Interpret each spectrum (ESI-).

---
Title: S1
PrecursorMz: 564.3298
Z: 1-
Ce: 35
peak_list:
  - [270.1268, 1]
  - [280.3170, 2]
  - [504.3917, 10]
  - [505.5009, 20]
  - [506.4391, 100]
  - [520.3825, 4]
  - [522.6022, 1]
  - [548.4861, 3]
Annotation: Ion formula C27H51NO9P-; adduct and structure open. This scan alone may not settle the call. Much of the strong signal is not assigned to this ion. RT 4951 s.

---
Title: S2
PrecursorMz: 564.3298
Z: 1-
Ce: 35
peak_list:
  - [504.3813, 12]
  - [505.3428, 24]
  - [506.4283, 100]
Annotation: Ion formula C27H51NO9P-; adduct and structure open. This scan alone may not settle the call. Much of the strong signal is not assigned to this ion. RT 4953 s.

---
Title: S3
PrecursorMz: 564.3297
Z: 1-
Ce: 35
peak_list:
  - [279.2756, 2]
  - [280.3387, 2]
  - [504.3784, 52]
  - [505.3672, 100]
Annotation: Best ion formula, uncertain: C27H51NO9P-. This scan alone may not settle the call. Much of the strong signal is not assigned to this ion. RT 4983 s.

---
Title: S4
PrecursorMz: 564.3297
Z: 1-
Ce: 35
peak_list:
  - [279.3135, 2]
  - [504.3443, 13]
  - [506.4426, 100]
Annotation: Best ion formula, uncertain: C27H51NO9P-. This scan alone may not settle the call. Much of the strong signal is not assigned to this ion. RT 4985 s.

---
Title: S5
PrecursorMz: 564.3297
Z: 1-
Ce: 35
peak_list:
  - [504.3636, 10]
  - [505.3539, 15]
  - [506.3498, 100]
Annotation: Best ion formula, uncertain: C27H51NO9P-. This scan alone may not settle the call. RT 4988 s.

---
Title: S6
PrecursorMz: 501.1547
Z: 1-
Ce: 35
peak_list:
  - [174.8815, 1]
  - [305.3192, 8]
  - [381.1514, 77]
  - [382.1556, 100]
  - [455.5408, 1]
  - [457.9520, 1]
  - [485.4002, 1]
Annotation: Candidate ion formulas, none certain: C21H29N2O10S-, score 0.46. RT 5001 s.

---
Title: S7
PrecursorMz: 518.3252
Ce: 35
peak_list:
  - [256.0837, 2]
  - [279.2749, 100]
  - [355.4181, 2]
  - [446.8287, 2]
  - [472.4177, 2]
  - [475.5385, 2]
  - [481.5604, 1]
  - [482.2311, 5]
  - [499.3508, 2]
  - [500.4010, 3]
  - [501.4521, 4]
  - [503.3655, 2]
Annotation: Best ion formula, uncertain: C26H49NO7P-. This scan alone may not settle the call. Much of the strong signal is not assigned to this ion. The spectrum may be mixed. RT 5005 s.

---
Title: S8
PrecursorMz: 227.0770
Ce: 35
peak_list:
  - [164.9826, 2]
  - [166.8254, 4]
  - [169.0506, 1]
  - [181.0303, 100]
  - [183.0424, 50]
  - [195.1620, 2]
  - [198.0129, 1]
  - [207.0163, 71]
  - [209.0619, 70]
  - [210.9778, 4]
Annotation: Best ion formula, uncertain: C7H15O8-. Another ion of the same compound would help confirm this. Much of the strong signal is not assigned to this ion. RT 5005 s.

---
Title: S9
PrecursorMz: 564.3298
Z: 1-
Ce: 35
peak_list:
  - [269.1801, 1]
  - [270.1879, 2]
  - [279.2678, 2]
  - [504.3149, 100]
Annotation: Best ion formula, uncertain: C27H51NO9P-. This scan alone may not settle the call. RT 5011 s.

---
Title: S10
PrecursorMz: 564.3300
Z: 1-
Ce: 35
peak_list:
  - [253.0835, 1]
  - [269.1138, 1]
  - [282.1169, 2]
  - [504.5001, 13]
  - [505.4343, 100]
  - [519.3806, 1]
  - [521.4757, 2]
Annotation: Best ion formula, uncertain: C27H51NO9P-. This scan alone may not settle the call. Much of the strong signal is not assigned to this ion. RT 5014 s.

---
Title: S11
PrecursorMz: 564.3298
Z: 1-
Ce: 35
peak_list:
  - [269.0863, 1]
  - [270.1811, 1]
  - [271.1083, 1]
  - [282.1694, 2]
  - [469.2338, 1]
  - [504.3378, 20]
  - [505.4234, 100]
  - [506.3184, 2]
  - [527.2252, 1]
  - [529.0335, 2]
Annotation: Best ion formula, uncertain: C27H51NO9P-. This scan alone may not settle the call. Much of the strong signal is not assigned to this ion. RT 5016 s.

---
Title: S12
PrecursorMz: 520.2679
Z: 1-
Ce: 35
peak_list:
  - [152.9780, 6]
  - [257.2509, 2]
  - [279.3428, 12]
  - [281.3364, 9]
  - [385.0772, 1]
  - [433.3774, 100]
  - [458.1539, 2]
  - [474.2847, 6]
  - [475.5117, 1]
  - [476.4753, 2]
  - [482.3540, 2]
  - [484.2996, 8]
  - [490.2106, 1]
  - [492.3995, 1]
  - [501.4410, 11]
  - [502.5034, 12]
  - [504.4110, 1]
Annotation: Best ion formula, uncertain: C24H43NO9P-. This scan alone may not settle the call. Much of the strong signal is not assigned to this ion. The spectrum may be mixed. RT 5017 s.

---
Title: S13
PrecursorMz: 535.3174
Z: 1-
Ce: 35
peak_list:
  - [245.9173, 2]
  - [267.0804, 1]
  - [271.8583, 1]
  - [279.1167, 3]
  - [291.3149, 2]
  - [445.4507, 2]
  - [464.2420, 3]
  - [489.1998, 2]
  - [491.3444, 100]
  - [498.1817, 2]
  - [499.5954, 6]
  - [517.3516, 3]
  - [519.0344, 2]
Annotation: Candidate ion formulas, none certain: C24H47N4O7S-, score 0.52. The first would be C24H48N4O7S as [M-H]-. RT 5020 s.

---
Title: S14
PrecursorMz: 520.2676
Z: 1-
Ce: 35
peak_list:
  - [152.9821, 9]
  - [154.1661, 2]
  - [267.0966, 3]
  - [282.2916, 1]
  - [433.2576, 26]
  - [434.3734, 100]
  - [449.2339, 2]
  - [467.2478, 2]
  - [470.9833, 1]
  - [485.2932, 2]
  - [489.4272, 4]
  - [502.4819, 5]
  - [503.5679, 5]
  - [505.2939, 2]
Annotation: Best ion formula, uncertain: C24H43NO9P-. This scan alone may not settle the call. Much of the strong signal is not assigned to this ion. RT 5022 s.

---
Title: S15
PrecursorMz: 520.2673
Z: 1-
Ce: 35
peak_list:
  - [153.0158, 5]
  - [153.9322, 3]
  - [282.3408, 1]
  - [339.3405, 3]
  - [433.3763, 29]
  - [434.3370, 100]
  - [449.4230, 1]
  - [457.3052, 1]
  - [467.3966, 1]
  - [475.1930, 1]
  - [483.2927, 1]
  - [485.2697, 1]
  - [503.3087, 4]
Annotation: Best ion formula, uncertain: C24H43NO9P-. This scan alone may not settle the call. Much of the strong signal is not assigned to this ion. RT 5024 s.

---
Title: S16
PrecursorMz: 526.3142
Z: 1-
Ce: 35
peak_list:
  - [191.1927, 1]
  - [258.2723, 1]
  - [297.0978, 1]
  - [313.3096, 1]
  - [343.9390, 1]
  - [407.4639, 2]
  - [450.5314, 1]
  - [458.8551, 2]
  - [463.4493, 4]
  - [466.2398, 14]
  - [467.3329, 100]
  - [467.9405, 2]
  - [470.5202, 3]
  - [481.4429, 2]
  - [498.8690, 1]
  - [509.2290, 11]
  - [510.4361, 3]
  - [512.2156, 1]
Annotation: Best ion formula, uncertain: C24H49NO9P-. This scan alone may not settle the call. Much of the strong signal is not assigned to this ion. RT 5025 s.

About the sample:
Listed for the study as a whole: Petroselinum crispum, blank sample
Mass spectrometer: LTQ-FT (Thermo Fisher Scientific)
Run details: organism: Petroselinum crispum; treatment: cultivation shelf grown; cultivar: Paramount
Dataset: LC-MS analysis of parsley
